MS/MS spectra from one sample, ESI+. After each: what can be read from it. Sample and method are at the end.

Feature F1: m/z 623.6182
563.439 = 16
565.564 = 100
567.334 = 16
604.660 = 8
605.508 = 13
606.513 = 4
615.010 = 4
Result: Likely inorganic or metal-containing ion. A better scan would help confirm this. Confidence 0.78. Retention 22.9 min.

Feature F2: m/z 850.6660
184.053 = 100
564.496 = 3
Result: Tentative composition C50H93NO7P+. A better scan would help confirm this. Retention 22.9 min.

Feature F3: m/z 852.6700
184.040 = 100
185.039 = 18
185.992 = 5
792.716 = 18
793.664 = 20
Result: A weak lead: PC O-42:5, C50H92NO7P, [M+H]+. What was isolated is the M+2 isotope of that ion. Confidence 0.57. Retention 23.0 min.

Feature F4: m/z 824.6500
184.076 = 100 <C12H10NO+>
763.784 = 8
764.718 = 51
765.685 = 21
Result: Tentative composition C48H91NO7P+. Confidence 0.74. Retention 23.0 min.

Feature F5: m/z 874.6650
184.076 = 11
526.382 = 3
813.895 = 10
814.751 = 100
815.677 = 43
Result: Tentative composition C52H93NO7P+. A better scan would help confirm this. Much of the strong signal is not assigned to this ion. Retention 23.0 min.

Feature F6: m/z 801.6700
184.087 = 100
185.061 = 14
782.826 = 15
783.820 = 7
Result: Tentative composition C46H92N2O6P+. What was isolated is the M+2 isotope of that ion. Confidence 0.51. Retention 23.0 min.

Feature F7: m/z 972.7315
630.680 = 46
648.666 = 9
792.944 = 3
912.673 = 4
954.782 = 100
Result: Tentative composition C54H102NO13+. A better scan would help confirm this. Much of the strong signal is not assigned to this ion. Retention 23.1 min.

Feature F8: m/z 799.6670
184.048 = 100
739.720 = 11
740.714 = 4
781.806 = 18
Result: Likely the lipid SM 41:2;O2 (C46H91N2O6P, [M+H]+). A better scan would help confirm this. Confidence 0.80. Retention 23.1 min.

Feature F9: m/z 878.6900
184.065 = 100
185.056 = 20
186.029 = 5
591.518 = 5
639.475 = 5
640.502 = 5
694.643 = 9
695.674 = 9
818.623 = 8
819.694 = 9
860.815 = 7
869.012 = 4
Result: Tentative composition C52H95NO7P+. What was isolated is the M+2 isotope of that ion. Confidence 0.54. Retention 23.2 min.

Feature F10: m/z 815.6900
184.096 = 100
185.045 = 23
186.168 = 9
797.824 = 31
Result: A weak lead: SM 42:2;O2, C47H93N2O6P, [M+H]+. What was isolated is the M+2 isotope of that ion. Confidence 0.53. Retention 23.3 min.

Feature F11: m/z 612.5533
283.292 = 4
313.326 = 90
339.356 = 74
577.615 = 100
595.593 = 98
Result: Tentative composition C37H74NO5+. A better scan would help confirm this. Much of the strong signal is not assigned to this ion. Retention 23.3 min.

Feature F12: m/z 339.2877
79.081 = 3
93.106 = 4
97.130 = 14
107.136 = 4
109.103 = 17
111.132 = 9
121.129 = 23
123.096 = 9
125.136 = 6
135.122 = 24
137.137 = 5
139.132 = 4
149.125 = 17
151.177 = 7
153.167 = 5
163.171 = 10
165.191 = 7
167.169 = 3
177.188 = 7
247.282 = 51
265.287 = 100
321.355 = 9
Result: Tentative composition C21H39O3+. Retention 23.4 min.

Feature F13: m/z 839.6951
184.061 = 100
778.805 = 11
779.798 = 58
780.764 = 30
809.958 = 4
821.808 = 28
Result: Tentative composition C49H96N2O6P+. A better scan would help confirm this. Much of the strong signal is not assigned to this ion. Retention 23.4 min.

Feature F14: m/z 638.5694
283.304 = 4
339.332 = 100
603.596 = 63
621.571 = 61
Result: Tentative composition C39H76NO5+. A better scan would help confirm this. Much of the strong signal is not assigned to this ion. Retention 23.4 min.

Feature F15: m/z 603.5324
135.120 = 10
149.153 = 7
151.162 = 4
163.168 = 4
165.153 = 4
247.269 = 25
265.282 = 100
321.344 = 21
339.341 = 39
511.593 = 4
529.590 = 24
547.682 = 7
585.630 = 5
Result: Tentative composition C39H71O4+. Retention 23.4 min.

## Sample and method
Organism or sample type: Homo sapiens
MS platform: LTQ Velos ETD
Study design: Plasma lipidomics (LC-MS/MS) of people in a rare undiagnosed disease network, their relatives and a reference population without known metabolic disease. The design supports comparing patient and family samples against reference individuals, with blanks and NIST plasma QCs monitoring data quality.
Material: blood plasma
Clinical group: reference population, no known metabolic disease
Method: LC-MS/MS lipidomics positive mode
Study: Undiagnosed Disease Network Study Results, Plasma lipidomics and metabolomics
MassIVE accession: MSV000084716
